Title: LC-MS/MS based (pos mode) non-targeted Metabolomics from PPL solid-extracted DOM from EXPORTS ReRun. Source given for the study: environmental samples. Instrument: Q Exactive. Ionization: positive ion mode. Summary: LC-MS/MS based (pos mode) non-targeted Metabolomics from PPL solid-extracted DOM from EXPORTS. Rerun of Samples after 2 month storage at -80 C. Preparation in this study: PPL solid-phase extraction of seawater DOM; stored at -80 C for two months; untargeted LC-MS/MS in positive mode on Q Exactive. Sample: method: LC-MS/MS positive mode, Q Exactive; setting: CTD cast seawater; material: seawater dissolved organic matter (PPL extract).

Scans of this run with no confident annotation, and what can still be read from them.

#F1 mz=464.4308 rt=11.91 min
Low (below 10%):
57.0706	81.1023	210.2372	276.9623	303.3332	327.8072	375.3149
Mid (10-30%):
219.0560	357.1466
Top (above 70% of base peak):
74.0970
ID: Composition C26H58NO5+; not identified further. Class: Organooxygen compounds. This scan alone may not settle the call.
Assigned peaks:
  57.0706: C4H9+

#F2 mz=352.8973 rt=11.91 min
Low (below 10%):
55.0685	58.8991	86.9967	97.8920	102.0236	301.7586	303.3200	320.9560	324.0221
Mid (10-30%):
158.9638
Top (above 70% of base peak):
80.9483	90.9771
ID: Reads as inorganic or metal-containing ion.

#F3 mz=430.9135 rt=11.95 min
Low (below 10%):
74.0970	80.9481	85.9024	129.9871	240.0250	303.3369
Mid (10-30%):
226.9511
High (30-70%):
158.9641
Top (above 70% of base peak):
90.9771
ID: Probably not a sample metabolite as such: salt cluster ion, C6H6O12Na7+.

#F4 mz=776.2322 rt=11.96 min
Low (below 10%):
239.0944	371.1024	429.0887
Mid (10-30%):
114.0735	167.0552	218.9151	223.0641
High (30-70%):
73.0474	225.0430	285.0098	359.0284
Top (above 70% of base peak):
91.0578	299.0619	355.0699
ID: Reads as siloxane background ion.

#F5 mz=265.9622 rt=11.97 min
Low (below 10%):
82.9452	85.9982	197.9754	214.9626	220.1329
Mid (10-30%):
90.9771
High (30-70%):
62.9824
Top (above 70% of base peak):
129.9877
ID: Reads as inorganic or metal-containing ion.

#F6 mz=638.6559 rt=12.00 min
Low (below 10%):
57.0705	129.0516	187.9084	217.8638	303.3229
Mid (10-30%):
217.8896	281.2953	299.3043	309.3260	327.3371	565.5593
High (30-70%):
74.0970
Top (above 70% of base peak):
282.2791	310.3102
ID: Fragments with one fitting formula: 74.0970 C4H12N+, 57.0705 C4H9+.

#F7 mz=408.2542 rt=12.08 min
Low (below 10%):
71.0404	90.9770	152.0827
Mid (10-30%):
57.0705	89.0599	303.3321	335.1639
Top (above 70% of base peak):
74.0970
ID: Fragments with one fitting formula: 152.0827 C7H10N3O+, 89.0599 C4H9O2+, 74.0970 C4H12N+, 57.0705 C4H9+. Candidate ion formulas, none certain: C26H34NO3+ (52% of fragment height).

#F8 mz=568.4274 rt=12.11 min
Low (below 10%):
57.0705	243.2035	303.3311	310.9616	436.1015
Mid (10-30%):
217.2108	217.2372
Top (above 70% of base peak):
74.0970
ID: Fragments with one fitting formula: 74.0970 C4H12N+, 57.0705 C4H9+. Candidate ion formulas, none certain: C36H59NO2P+ (44% of fragment height).

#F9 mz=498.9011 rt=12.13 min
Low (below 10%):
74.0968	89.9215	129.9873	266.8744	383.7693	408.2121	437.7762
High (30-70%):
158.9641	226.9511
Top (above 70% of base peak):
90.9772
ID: Probably not a sample metabolite as such: salt cluster ion, C7H3O10F6Na6+.

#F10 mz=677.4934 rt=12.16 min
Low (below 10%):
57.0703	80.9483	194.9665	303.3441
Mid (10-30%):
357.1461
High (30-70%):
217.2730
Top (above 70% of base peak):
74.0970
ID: Fragments with one fitting formula: 74.0970 C4H12N+, 57.0703 C4H9+.

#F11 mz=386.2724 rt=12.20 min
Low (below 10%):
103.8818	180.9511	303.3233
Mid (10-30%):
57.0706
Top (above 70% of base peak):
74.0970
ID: Fragments with one fitting formula: 74.0970 C4H12N+. Candidate ion formulas, none certain: C21H40NO3S+ (51% of fragment height).

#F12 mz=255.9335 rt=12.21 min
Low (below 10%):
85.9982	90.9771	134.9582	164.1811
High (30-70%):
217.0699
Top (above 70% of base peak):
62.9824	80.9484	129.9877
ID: Reads as inorganic or metal-containing ion.

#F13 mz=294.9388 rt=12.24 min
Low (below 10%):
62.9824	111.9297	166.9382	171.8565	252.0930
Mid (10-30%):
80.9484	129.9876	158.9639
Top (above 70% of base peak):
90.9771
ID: Reads as inorganic or metal-containing ion.

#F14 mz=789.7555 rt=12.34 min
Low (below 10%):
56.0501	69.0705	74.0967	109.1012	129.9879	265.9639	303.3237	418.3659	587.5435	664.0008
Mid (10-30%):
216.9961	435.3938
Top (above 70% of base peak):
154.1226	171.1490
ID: Fragments with one fitting formula: 154.1226 C9H16NO+, 109.1012 C8H13+.

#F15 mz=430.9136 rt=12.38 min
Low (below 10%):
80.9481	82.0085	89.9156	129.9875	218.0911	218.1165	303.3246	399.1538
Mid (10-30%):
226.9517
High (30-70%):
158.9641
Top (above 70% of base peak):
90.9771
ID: Probably not a sample metabolite as such: salt cluster ion, C6H6O12Na7+.

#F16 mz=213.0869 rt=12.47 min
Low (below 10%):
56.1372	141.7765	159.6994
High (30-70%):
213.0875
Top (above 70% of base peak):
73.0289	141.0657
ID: Ion C9H13N2O4+, likely [M+H]+ of C9H12N2O4; structure open.
Chance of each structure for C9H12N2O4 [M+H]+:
  3-[3-(2-carboxyethyl)imidazol-3-ium-1-yl]propanoic acid, O=C([O-])CC[n+]1ccn(CCC(=O)O)c1 15%
  not listed 85%
Assigned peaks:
  73.0289: C3H5O2+
  141.0657: C6H9N2O2+
  213.0875: C9H13N2O4+ precursor

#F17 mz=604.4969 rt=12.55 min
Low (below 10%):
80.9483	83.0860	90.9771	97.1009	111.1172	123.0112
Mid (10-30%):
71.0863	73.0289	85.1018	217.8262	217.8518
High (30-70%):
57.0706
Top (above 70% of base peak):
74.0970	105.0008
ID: Best ion formula, uncertain: C34H70NO5S+.
Assigned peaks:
  57.0706: C4H9+
  71.0863: C5H11+
  73.0289: C3H5O2+
  83.0860: C6H11+
  85.1018: C6H13+
  97.1009: C7H13+
  105.0008: C3H5O2S+
  111.1172: C8H15+
  123.0112: C3H7O3S+

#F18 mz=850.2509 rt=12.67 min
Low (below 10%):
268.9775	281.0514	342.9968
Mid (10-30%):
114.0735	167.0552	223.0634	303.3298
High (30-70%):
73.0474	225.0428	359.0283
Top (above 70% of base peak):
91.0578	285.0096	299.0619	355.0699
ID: Reads as siloxane background ion.

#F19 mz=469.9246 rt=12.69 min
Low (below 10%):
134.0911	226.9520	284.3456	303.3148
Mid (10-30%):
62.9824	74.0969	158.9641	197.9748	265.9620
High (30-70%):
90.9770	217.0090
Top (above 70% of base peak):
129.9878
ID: Reads as inorganic or metal-containing ion.

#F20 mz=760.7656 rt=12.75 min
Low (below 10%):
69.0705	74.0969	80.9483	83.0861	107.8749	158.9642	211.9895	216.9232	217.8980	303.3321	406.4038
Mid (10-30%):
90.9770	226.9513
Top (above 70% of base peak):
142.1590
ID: Fragments with one fitting formula: 142.1590 C9H20N+, 74.0969 C4H12N+.

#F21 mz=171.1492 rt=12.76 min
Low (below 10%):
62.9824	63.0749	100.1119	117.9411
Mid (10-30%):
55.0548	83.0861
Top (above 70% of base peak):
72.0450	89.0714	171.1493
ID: Ion C9H19N2O+, likely [M+H]+ of C9H18N2O; structure open.
Chance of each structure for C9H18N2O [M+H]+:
  3-Cyclohexyl-1,1-dimethylurea, CN(C)C(=O)NC1CCCCC1 19%
  not listed 81%
Assigned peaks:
  55.0548: C4H7+
  72.0450: C3H6NO+
  83.0861: C6H11+
  89.0714: C3H9N2O+
  100.1119: C6H14N+
  171.1493: C9H19N2O+ precursor

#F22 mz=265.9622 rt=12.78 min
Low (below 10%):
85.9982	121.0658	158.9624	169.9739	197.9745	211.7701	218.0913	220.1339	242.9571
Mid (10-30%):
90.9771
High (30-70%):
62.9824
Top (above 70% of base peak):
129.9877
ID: Reads as inorganic or metal-containing ion.

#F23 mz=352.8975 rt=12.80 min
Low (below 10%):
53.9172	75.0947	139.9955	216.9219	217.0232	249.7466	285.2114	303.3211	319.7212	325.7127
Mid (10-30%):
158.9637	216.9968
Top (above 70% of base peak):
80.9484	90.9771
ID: Reads as inorganic or metal-containing ion.

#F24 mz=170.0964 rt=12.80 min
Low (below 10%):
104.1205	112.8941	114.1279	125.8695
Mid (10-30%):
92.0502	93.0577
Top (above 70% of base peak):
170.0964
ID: Composition C12H12N+; not identified further. Class: Benzene and substituted derivatives. This scan alone may not settle the call.
Assigned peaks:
  92.0502: C6H6N+
  93.0577: C6H7N+•
  170.0964: C12H12N+ precursor

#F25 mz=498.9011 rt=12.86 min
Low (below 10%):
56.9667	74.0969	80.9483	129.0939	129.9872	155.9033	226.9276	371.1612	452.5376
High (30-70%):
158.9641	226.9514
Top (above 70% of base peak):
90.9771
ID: Probably not a sample metabolite as such: salt cluster ion, C7H3O10F6Na6+.

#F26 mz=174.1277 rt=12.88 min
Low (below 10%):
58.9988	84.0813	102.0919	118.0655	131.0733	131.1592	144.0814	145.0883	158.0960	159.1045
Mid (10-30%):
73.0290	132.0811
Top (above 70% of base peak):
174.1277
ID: Likely 2,2,4-Trimethyl-1,2-dihydroquinoline, CC1=CC(C)(C)Nc2ccccc21 (C12H15N, [M+H]+). Class: Quinolines and derivatives.
Chance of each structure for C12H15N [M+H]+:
  2,2,4-Trimethyl-1,2-dihydroquinoline, CC1=CC(C)(C)Nc2ccccc21 76%
  not listed 24%
Assigned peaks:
  84.0813: C5H10N+
  118.0655: C8H8N+
  132.0811: C9H10N+
  144.0814: C10H10N+
  145.0883: C10H11N+•
  158.0960: C11H12N+
  159.1045: C11H13N+•
  174.1277: C12H16N+ precursor

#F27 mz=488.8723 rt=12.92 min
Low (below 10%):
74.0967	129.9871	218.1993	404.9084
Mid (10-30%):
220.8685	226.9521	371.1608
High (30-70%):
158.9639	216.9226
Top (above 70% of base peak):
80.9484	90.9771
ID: Reads as inorganic or metal-containing ion.

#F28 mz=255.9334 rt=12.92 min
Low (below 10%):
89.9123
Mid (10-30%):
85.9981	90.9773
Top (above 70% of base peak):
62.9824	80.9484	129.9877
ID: Reads as inorganic or metal-containing ion.

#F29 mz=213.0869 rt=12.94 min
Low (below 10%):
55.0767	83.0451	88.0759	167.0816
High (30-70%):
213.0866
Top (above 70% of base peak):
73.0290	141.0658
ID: Ion C9H13N2O4+, likely [M+H]+ of C9H12N2O4; structure open.
Chance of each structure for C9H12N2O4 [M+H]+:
  3-[3-(2-carboxyethyl)imidazol-3-ium-1-yl]propanoic acid, O=C([O-])CC[n+]1ccn(CCC(=O)O)c1 15%
  not listed 85%
Assigned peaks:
  73.0290: C3H5O2+
  88.0759: C4H10NO+
  141.0658: C6H9N2O2+
  167.0816: C8H11N2O2+
  213.0866: C9H13N2O4+ precursor
